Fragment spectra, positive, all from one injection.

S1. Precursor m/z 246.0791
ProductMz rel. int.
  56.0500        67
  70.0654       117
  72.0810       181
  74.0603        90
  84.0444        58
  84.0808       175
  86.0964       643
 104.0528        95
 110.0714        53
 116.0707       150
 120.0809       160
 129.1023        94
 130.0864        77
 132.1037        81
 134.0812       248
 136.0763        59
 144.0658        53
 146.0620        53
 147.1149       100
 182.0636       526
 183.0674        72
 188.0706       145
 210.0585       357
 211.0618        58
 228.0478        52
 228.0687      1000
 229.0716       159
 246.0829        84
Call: Precursor loses H2O to 228.0687, 2 H2O to 210.0585, CH2O2 + H2O to 182.0636. Best ion formula, uncertain: C10H16NO4S+. (p = 0.54). RT = 65 s

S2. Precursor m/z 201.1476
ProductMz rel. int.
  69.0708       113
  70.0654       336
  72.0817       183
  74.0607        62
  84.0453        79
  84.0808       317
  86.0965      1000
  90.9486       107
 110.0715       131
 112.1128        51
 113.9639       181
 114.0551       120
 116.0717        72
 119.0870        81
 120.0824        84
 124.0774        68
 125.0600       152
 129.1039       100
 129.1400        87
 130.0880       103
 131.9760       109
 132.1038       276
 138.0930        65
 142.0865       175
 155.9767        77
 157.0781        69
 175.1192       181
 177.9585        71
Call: Fragments with one fitting formula: 69.0708 C5H9+. No confident formula. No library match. RT = 78 s

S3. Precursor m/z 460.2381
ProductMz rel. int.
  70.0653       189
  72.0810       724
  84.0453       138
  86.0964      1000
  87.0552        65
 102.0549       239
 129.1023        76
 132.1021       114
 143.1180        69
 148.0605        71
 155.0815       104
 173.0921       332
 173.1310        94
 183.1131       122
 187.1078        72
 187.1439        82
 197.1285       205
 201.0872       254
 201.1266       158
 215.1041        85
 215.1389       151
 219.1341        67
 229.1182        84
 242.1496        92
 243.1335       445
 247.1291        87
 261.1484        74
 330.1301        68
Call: Assigned ions: 243.1335 C11H19N2O4+, 173.0921 C7H13N2O3+, 86.0964 C5H12N+, 72.0810 C4H10N+. C19H34N5O8+; most likely C19H33N5O8 as [M+H]+. No structure assigned. (p = 0.85). RT = 91 s

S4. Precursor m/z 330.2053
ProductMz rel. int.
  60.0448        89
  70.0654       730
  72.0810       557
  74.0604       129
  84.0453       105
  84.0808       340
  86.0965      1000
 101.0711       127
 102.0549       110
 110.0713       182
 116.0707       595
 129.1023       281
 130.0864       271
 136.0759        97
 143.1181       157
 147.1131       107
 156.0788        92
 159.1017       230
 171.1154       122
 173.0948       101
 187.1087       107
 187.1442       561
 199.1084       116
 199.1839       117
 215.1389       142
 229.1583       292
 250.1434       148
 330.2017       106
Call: C15H28N3O5+; most likely C15H27N3O5 as [M+H]+. No structure assigned. Likely class: Carboxylic acids and derivatives. (p = 0.94). RT = 85 s.
Ranked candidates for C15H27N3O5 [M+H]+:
Thr-Ile-Pro, CCC(C)C(NC(=O)C(N)C(C)O)C(=O)N1CCCC1C(=O)O 0.18
Thr-Pro-Ile, CCC(C)C(NC(=O)C1CCCN1C(=O)C(N)C(C)O)C(=O)O 0.04
something else 0.78

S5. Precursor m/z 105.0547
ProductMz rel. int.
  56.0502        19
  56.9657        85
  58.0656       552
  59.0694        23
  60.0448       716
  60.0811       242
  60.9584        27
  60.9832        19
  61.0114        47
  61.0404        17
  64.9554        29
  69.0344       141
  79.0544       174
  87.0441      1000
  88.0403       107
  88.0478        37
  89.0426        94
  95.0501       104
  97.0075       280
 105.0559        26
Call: Precursor loses H2O to 87.0441, 2 H2O to 69.0344. Fragments: 87.0441 C4H7O2+, 69.0344 C4H5O+. C4H9O3+; most likely C4H8O3 as [M+H]+. No structure assigned. RT = 102 s

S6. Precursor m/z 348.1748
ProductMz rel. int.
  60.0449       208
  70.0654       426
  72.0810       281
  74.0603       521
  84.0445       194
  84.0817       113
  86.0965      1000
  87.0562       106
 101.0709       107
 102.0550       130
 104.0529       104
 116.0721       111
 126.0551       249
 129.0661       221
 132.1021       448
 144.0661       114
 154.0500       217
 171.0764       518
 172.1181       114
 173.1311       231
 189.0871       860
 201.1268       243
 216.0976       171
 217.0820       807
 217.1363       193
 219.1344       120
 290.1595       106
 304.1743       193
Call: Precursor loses C5H7NO3 to 219.1344. Tentatively Thr-Asp-Ile, CCC(C)C(NC(=O)C(CC(=O)O)NC(=O)C(N)C(C)O)C(=O)O or a related isomer (C14H25N3O7, [M+H]+). Likely class: Polypeptides. (p = 0.52). RT = 54 s.
Ranked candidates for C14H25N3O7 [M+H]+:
Thr-Asp-Ile, CCC(C)C(NC(=O)C(CC(=O)O)NC(=O)C(N)C(C)O)C(=O)O 0.29
Thr-Asp-Leu, CC(C)CC(NC(=O)C(CC(=O)O)NC(=O)C(N)C(C)O)C(=O)O 0.10
something else 0.61

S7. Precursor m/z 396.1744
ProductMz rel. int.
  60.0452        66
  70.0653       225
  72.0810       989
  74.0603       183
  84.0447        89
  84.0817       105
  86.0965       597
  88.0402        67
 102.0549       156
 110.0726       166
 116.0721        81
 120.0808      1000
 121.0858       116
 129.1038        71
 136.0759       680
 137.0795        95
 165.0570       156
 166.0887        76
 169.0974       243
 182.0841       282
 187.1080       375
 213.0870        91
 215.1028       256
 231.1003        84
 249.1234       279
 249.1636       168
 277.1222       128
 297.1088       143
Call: C18H26N3O7+; most likely C18H25N3O7 as [M+H]+. No structure assigned. A better scan would help confirm this. (p = 0.90). RT = 84 s.
Ranked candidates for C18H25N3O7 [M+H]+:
Val-Asp-Tyr, CC(C)C(N)C(=O)NC(CC(=O)O)C(=O)NC(Cc1ccc(O)cc1)C(=O)O 0.39
something else 0.61

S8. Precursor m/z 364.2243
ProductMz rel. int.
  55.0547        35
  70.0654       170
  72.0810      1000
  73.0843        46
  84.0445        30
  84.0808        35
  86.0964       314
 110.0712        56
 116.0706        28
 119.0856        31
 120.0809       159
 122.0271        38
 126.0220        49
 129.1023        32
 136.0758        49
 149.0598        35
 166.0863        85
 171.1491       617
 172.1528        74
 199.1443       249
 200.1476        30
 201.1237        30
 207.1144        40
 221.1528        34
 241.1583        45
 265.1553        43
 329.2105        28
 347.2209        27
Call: Likely Val-Val-Phe, CC(C)C(N)C(=O)NC(C(=O)NC(Cc1ccccc1)C(=O)O)C(C)C or a close isomer (C19H29N3O4, [M+H]+). Likely class: Polypeptides. (p = 0.73). RT = 144 s.
Ranked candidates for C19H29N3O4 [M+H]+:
Val-Val-Phe, CC(C)C(N)C(=O)NC(C(=O)NC(Cc1ccccc1)C(=O)O)C(C)C 0.73
something else 0.27

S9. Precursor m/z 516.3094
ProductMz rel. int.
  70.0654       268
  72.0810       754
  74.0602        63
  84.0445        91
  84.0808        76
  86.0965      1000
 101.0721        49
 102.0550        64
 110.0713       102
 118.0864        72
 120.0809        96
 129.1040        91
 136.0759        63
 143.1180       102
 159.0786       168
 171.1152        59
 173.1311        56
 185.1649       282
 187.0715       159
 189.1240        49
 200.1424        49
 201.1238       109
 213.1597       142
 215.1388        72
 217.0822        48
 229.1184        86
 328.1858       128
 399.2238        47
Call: Fragments with one fitting formula: 120.0809 C8H10N+, 86.0965 C5H12N+, 84.0445 C4H6NO+, 72.0810 C4H10N+, 70.0654 C4H8N+. Often a marker: 86.0965 (leucine or isoleucine immonium), 70.0654 (proline immonium); isomers are possible. No confident formula. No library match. RT = 131 s

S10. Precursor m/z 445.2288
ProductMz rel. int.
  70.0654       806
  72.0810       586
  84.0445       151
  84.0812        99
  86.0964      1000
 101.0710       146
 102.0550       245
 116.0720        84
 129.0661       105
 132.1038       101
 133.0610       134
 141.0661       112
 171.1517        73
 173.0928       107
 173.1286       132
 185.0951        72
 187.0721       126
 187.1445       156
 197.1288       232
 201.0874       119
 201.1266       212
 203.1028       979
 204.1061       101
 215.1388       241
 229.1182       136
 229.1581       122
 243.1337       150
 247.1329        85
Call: C19H33N4O8+; most likely C19H32N4O8 as [M+H]+. No structure assigned. (p = 0.77). RT = 74 s

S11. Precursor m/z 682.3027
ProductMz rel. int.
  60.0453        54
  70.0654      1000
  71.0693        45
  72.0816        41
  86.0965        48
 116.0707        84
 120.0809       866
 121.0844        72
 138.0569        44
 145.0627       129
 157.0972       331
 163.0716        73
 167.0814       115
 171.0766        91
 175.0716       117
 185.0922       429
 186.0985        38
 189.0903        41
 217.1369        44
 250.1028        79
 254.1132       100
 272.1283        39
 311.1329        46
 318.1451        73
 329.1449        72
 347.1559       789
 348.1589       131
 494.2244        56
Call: Fragment formulas: 120.0809 C8H10N+, 70.0654 C4H8N+. C29H44N7O12+; most likely C29H43N7O12 as [M+H]+. No structure assigned. (p = 0.89). RT = 106 s.
Ranked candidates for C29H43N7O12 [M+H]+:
CC(O)C(NC(=O)C(N)CO)C(=O)NC(Cc1ccccc1)C(=O)N1CCCC1C(=O)NC(CO)C(=O)NC(CO)C(=O)NCC(=O)O (in silico) 0.14
CC(O)C(N)C(=O)NC(CO)C(=O)NC(Cc1ccccc1)C(=O)N1CCCC1C(=O)NC(CO)C(=O)NC(CO)C(=O)NCC(=O)O (in silico) 0.03
something else 0.83

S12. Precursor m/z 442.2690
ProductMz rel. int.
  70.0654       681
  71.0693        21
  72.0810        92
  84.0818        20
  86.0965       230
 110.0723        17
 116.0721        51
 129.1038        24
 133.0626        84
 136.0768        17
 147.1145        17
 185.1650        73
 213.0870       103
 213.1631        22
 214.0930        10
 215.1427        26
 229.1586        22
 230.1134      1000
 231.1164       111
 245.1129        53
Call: Fragments with one fitting formula: 86.0965 C5H12N+, 72.0810 C4H10N+, 70.0654 C4H8N+. Often a marker: 86.0965 (leucine or isoleucine immonium), 70.0654 (proline immonium); isomers are possible. Candidate ion formulas, none certain: C25H36N3O4+ (score 0.14, explains 83%). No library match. RT = 54 s

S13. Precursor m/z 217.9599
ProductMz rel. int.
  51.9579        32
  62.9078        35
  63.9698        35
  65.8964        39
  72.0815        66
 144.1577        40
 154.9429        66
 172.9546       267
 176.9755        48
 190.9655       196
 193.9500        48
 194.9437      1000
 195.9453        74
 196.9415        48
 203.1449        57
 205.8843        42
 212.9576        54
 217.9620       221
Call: Likely inorganic or metal-containing ion. (p = 0.80). RT = 12 s

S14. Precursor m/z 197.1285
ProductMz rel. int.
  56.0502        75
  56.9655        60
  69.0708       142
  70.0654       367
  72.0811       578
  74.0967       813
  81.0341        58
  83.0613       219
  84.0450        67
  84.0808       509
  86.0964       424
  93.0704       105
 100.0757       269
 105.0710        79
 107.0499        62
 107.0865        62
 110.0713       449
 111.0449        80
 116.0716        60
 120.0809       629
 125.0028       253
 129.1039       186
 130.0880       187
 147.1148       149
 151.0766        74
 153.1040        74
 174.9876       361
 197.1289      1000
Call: C10H17N2O2+; most likely C10H16N2O2 as [M+H]+. No structure assigned. (p = 0.73). RT = 74 s

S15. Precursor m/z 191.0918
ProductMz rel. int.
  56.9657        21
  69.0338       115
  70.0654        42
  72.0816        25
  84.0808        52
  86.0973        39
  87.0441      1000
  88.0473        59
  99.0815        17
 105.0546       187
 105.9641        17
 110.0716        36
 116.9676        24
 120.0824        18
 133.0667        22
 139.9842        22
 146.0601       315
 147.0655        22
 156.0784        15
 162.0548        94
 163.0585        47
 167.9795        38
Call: Main product ions: 105.0546 C4H9O3+, 87.0441 C4H7O2+, 69.0338 C4H5O+. C8H15O5+; most likely C8H14O5 as [M+H]+. No structure assigned. (p = 0.76). RT = 99 s.
Ranked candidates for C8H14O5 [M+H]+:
CC(O)CC(=O)OC(C)CC(=O)O 0.15
something else 0.85

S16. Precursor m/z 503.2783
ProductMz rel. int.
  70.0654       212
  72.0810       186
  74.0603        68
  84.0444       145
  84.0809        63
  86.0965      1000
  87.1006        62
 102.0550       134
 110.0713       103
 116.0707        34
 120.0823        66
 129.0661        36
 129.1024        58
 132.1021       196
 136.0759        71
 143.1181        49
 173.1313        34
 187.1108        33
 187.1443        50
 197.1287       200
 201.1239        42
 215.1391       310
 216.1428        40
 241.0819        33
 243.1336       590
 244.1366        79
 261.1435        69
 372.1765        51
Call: Fragments with one fitting formula: 102.0550 C4H8NO2+, 86.0965 C5H12N+, 84.0444 C4H6NO+, 72.0810 C4H10N+, 70.0654 C4H8N+. Often a marker: 86.0965 (leucine or isoleucine immonium), 70.0654 (proline immonium); isomers are possible. No confident formula. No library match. RT = 132 s

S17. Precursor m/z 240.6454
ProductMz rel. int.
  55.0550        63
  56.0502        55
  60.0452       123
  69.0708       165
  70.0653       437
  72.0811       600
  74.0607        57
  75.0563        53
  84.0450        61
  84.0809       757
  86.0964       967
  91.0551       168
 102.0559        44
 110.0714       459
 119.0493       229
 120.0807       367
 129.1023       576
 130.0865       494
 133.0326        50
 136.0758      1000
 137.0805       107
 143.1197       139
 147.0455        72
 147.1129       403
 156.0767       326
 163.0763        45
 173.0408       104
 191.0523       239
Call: No confident formula. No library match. RT = 69 s

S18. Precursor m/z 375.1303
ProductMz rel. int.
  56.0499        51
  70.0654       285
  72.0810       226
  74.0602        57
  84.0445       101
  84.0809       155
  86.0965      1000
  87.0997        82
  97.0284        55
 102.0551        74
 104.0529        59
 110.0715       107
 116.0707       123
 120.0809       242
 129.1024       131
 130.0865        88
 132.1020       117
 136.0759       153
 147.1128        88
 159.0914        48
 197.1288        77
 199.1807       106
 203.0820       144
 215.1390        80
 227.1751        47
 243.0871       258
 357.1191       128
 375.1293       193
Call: Precursor loses H2O to 357.1191, C5H8O4 to 243.0871. Fragments with one fitting formula: 120.0809 C8H10N+, 86.0965 C5H12N+, 84.0809 C5H10N+, 72.0810 C4H10N+, 70.0654 C4H8N+. Often a marker: 120.0809 (phenylalanine immonium), 86.0965 (leucine or isoleucine immonium), 84.0809 (lysine or pipecolate immonium); isomers are possible. Candidate ion formulas, none certain: C15H24N2O7P+ (score 0.35, explains 96%); C17H19N4O6+ (score 0.21, explains 89%). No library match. RT = 134 s

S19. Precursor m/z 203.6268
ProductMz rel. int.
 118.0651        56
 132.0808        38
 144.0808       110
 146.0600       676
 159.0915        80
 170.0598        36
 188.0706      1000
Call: No confident formula. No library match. RT = 61 s

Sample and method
Sample origin: Mus musculus
Mass spectrometer: Q-Exactive
Preparation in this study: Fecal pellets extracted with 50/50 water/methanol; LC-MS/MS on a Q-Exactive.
Setting: On counter
Medium: high-fat diet
Cage: 12
Time: collection 3
Dose: 4 weeks
Material: feces
Extract: 50/50 water/methanol
Genotype: LDLR knockout
Latitude and longitude as deposited: 32.84 N, 117.26 W
Treatment: room air control
Dataset: Mouse Fecal Metabolites
Accession: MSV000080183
